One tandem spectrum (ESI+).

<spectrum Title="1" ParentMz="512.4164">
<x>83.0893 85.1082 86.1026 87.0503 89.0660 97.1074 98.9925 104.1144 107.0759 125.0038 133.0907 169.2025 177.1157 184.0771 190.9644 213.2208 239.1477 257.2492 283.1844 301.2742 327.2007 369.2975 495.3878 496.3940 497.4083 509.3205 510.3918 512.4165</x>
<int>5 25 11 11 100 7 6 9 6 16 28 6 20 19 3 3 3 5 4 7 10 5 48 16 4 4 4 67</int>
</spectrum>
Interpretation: Best ion formula, uncertain: C26H58NO8+. RT = 204 s

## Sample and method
Organism: Mus musculus
Instrument: impact
Extract: organic (dichloromethane:methanol 3:1)
Treatment: uninfected control
Material: ear tissue, lesion-adjacent edge or matched edge
Time: 8 weeks post-infection
Title: Leishmania major ear infection Apr 2017
